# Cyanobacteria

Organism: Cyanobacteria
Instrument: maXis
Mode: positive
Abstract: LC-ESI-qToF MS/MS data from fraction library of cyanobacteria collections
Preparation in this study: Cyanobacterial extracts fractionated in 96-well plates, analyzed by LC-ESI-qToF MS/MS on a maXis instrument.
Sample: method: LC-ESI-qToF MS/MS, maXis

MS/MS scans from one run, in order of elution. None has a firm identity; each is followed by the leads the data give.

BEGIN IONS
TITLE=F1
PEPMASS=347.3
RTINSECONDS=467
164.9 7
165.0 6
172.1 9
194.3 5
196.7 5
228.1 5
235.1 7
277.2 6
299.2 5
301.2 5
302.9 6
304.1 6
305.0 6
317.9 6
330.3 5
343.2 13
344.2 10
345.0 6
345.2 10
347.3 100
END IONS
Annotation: Tentative composition C22H35O3+. Another ion of the same compound would help confirm this.

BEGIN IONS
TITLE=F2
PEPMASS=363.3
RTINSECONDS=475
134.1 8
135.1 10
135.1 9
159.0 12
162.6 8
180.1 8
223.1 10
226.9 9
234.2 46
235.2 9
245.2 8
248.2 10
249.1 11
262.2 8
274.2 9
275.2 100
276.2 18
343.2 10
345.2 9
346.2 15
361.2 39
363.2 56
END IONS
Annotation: Ion C20H36NaO4+, likely [M+Na]+ of C20H36O4; structure open. A better scan would help confirm this. Estimated probability 0.84.

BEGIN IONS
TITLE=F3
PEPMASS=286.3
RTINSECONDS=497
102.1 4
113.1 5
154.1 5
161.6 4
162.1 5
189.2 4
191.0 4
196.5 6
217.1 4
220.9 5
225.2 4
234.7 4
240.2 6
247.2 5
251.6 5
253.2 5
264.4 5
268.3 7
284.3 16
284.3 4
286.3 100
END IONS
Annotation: Tentative composition C18H40NO+. A better scan would help confirm this.

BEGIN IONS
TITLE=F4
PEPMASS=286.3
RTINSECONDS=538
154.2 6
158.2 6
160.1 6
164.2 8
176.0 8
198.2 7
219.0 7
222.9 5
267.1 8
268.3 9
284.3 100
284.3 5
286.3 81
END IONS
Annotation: Tentative composition C18H40NO+. A better scan would help confirm this.

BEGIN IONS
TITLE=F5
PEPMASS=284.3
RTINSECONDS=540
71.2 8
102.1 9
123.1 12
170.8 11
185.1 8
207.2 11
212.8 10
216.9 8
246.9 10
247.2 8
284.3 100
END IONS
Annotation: Tentative composition C18H38NO+. A better scan would help confirm this.

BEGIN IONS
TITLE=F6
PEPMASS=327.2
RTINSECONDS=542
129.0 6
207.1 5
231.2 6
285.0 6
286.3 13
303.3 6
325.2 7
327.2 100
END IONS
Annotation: Tentative composition C20H32NaO2+. Another ion of the same compound would help confirm this.

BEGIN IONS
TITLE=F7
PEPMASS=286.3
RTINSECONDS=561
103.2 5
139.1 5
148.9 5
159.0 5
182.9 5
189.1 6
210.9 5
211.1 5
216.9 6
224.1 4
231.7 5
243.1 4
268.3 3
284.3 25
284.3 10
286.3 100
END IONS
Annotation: Tentative composition C18H40NO+. A better scan would help confirm this.

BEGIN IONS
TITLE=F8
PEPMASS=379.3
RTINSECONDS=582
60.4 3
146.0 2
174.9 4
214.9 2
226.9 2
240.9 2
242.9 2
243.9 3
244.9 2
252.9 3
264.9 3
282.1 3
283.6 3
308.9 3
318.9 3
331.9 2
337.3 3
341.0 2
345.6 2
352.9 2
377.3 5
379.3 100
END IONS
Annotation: Tentative composition C24H36NaO2+. Another ion of the same compound would help confirm this.

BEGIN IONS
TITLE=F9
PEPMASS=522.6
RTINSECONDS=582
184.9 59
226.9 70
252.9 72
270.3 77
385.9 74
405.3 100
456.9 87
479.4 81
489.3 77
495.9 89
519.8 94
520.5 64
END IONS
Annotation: Tentative composition C36H76N+. A better scan would help confirm this.

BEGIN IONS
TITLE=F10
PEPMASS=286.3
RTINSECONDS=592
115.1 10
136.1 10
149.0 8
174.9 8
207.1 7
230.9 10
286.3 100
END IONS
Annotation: Tentative composition C18H40NO+. A better scan would help confirm this.

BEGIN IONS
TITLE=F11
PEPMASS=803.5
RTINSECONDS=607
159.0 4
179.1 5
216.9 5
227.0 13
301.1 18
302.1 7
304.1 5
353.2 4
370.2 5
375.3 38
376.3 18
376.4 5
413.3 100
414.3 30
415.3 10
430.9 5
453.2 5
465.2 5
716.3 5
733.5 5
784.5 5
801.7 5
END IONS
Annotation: Tentative composition C48H76NaO8+. A better scan would help confirm this. Estimated probability 0.90.

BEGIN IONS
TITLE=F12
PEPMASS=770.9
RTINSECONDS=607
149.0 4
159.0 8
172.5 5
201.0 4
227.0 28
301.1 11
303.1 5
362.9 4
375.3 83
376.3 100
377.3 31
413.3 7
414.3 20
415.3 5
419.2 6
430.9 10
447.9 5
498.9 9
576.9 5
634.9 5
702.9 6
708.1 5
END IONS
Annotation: Likely salt cluster ion: C11H7O18F6Na10+. A better scan would help confirm this. Estimated probability 0.72.

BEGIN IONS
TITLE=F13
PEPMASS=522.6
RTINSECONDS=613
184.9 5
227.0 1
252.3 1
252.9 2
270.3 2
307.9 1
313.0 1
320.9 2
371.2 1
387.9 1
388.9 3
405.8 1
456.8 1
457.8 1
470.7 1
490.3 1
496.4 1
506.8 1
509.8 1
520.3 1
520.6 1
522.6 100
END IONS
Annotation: Tentative composition C36H76N+. A better scan would help confirm this.

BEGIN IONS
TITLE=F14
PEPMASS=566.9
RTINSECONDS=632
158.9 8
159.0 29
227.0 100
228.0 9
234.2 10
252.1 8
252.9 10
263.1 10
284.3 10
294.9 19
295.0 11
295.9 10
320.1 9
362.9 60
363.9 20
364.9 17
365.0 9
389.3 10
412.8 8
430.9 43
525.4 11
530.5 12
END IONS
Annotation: Likely inorganic or metal-containing ion. A better scan would help confirm this. Estimated probability 0.53.

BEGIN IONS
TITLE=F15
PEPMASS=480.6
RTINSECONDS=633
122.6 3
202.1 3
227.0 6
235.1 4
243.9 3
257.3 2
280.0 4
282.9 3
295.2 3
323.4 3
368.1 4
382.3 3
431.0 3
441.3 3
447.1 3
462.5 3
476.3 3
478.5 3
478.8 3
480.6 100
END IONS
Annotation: Tentative composition C33H70N+. A better scan would help confirm this.
